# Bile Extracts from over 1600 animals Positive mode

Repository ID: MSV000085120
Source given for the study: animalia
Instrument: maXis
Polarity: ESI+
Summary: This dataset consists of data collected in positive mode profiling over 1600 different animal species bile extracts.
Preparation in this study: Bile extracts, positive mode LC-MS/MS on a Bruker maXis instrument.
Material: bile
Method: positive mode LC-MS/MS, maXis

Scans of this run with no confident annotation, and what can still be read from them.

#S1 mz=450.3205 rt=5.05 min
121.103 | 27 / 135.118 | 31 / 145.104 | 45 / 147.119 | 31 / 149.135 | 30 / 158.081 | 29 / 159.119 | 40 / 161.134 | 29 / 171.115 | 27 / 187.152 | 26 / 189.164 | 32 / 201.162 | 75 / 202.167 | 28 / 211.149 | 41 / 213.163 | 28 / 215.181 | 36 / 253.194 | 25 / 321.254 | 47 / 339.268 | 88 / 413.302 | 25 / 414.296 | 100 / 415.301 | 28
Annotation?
Ion formula C26H44NO5+; adduct and structure open. This scan alone may not settle the call.

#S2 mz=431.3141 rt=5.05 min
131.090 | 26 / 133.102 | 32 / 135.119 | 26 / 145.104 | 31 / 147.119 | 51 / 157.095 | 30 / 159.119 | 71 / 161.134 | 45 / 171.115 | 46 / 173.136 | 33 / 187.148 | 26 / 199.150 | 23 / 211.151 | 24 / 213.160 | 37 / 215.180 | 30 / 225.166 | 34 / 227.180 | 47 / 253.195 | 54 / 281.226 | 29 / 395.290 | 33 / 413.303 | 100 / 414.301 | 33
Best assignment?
Ion formula C27H43O4+; adduct and structure open. This scan alone may not settle the call.

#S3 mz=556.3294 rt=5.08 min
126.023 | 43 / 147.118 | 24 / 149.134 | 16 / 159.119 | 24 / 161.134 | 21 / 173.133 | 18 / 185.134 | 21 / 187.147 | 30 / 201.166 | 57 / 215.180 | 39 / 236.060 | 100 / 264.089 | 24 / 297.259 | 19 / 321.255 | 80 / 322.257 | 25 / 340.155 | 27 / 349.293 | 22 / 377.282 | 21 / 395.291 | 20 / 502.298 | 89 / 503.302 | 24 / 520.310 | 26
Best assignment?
C29H50NO7S+; most likely C29H49NO7S as [M+H]+. No structure assigned. Class: Steroids and steroid derivatives. Estimated probability 0.84.
Peak assignments: 126.023 C2H8NO3S+; 147.118 C11H15+; 159.119 C9H19S+; 161.134 C12H17+; 173.133 C13H17+; 185.134 C14H17+; 187.147 C14H19+; 201.166 C12H25S+; 215.180 C16H23+; 236.060 C8H14NO5S+; 297.259 C22H33+; 377.282 C27H37O+ loss of C2H13NO6S; 502.298 C29H44NO4S+ loss of 3 H2O; 520.310 C29H46NO5S+ loss of 2 H2O
Structure candidates for C29H49NO7S [M+H]+, most likely first: CC(C(=O)CCC(C)C1CCC2C3C(O)CC4CC(O)CCC4(C)C3CCC12C)C(=O)NCCS(=O)(=O)O (in silico) 23%; not listed 77%

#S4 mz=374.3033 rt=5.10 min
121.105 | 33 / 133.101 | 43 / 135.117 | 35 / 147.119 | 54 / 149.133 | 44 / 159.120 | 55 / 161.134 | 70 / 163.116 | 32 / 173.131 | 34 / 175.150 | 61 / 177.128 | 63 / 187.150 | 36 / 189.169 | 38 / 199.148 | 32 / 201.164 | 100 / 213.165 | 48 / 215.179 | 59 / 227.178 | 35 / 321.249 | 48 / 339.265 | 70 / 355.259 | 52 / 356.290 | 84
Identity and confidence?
Ion formula C24H40NO2+; adduct and structure open. This scan alone may not settle the call.

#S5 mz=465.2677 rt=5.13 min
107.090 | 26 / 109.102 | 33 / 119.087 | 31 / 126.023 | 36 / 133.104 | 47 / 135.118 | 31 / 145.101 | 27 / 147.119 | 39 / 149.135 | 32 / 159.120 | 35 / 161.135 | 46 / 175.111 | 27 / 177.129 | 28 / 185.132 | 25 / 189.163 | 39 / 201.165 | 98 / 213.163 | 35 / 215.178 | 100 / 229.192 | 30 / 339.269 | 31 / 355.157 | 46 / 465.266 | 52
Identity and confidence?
C26H41O5S+; most likely C26H44O7S as [M+H-2H2O]+. No structure assigned. Class: Steroids and steroid derivatives. Estimated probability 0.84.
Peak assignments: 109.102 C8H13+; 133.104 C7H17S+; 135.118 C10H15+; 145.101 C11H13+; 147.119 C8H19S+; 159.120 C9H19S+; 161.135 C9H21S+; 175.111 C12H15O+; 177.129 C12H17O+; 185.132 C14H17+; 189.163 C14H21+; 201.165 C15H21+; 213.163 C16H21+; 339.269 C24H35O+ loss of C2H6O4S; 355.157 C18H27O5S+ loss of C8H14; 465.266 precursor
Structure candidates for C26H44O7S [M+H-2H2O]+, most likely first: CC(CCC(=O)OCCS(=O)(=O)O)C1CCC2C3C(O)CC4CC(O)CCC4(C)C3CCC12C (in silico) 14%; CCOC(=O)CCC(C)C1CCC2C3C(O)CC4CC(OS(=O)(=O)O)CCC4(C)C3CCC12C (in silico) 5%; CCC1C(O)C2C3CCC(C(C)CCC(=O)OS(=O)(=O)O)C3(C)CCC2C2(C)CCC(O)CC12 3%; not listed 78%

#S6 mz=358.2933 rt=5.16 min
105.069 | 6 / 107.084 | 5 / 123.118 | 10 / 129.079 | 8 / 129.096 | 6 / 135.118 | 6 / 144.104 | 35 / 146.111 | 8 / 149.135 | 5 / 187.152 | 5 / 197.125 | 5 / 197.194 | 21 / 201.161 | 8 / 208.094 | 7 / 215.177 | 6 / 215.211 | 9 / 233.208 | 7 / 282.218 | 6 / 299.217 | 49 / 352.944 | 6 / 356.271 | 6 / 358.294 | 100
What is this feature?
Tentative composition C20H40NO4+.

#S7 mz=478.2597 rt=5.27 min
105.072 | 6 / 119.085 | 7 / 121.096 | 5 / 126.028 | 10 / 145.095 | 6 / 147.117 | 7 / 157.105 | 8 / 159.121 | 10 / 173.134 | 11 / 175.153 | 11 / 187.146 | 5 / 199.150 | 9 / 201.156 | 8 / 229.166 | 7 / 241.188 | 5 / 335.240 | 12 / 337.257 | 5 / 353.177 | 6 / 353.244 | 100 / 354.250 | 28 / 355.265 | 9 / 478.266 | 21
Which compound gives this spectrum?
Low-mass fragments fit 173.134 C13H17+, 147.117 C11H15+. No confident formula. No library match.

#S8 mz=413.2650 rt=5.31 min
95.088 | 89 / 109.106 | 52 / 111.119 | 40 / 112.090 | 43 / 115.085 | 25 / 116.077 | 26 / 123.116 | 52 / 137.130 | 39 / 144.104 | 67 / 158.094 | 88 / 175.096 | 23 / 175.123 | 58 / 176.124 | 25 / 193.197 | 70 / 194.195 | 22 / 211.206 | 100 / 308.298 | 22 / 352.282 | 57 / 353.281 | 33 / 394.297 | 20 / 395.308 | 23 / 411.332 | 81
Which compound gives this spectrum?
Ion formula C24H38NaO4+; adduct and structure open. This scan alone may not settle the call. Much of the strong signal is not assigned to this ion.

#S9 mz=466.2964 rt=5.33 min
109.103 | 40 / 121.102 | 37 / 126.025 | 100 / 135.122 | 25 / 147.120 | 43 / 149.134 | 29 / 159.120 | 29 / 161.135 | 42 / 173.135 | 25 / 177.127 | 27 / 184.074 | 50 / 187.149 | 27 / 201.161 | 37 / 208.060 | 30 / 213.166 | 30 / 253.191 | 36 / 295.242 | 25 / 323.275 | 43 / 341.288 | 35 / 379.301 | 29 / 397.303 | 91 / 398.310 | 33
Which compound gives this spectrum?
Low-mass fragments fit 121.102 C9H13+. No confident formula. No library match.

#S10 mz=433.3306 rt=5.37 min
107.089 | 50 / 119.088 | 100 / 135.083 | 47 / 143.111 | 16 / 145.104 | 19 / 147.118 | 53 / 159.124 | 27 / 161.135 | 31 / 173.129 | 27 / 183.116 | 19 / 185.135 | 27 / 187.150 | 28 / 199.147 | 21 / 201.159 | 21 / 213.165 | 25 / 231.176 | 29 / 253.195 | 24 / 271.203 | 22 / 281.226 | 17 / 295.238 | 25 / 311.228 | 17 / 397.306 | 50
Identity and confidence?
Ion formula C27H45O4+; adduct and structure open. Much of the strong signal is not assigned to this ion.

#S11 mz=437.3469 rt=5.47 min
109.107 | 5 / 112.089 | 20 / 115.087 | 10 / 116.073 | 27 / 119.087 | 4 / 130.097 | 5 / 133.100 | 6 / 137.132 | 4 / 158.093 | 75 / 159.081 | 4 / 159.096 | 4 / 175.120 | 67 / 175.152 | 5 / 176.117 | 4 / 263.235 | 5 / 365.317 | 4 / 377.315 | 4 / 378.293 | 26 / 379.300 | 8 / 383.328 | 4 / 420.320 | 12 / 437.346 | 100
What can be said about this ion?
Likely the lipid FA 18:2 amide of arginine (C24H44N4O3, [M+H]+). Estimated probability 0.73.
Peak assignments: 115.087 C5H11N2O+; 130.097 C5H12N3O+; 137.132 C10H17+; 158.093 C6H12N3O2+; 159.081 C11H11O+; 175.120 C6H15N4O2+; 176.117 C10H14N3+; 365.317 C22H41N2O2+ loss of C2H4N2O; 377.315 C23H41N2O2+ loss of CH4N2O; 383.328 C22H43N2O3+ loss of C2H2N2; 420.320 C24H42N3O3+ loss of NH3; 437.346 precursor

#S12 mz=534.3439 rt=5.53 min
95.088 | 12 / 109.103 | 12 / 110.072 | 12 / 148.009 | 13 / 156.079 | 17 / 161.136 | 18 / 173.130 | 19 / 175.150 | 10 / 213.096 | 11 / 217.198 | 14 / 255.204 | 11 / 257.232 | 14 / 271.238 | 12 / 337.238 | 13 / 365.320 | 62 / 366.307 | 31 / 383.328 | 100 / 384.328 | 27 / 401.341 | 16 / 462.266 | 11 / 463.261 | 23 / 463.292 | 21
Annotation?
Tentative composition C27H52NO7S+.

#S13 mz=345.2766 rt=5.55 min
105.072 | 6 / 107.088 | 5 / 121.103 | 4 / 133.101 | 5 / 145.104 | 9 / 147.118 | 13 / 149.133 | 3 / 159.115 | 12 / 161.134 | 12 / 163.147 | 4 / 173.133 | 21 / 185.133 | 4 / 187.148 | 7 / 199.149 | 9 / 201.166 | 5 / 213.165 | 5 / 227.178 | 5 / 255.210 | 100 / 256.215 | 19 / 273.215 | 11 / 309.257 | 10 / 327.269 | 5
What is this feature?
Ion formula C23H37O2+; adduct and structure open. This scan alone may not settle the call. Estimated probability 0.97.
Peak assignments: 133.101 C10H13+; 147.118 C11H15+ loss of C12H22O2; 161.134 C12H17+ loss of C11H20O2; 173.133 C13H17+ loss of C10H20O2; 185.133 C14H17+ loss of C9H20O2; 187.148 C14H19+ loss of C9H18O2; 199.149 C15H19+ loss of C8H18O2; 213.165 C16H21+ loss of C7H16O2; 227.178 C17H23+ loss of C6H14O2; 255.210 C19H27+ loss of C4H10O2; 309.257 C23H33+ loss of 2 H2O; 327.269 C23H35O+ loss of H2O

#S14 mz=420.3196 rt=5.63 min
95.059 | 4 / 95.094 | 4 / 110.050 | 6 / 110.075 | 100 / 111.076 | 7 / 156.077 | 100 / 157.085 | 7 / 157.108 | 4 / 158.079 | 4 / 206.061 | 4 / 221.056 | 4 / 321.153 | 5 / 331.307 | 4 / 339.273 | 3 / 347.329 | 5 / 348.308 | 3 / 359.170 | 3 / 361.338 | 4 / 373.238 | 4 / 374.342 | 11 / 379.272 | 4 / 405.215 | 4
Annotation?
Ion formula C24H42N3O3+; adduct and structure open. This scan alone may not settle the call.

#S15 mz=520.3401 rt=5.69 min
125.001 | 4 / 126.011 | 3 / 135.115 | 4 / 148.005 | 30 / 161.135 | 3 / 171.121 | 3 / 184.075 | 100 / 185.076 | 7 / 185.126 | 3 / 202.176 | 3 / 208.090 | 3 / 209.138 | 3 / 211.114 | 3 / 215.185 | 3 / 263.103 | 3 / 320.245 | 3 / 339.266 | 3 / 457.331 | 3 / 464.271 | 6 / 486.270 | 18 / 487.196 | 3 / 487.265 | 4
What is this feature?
Tentatively the lipid LPC 18:2 (C26H50NO7P, [M+H]+). Estimated probability 0.70.
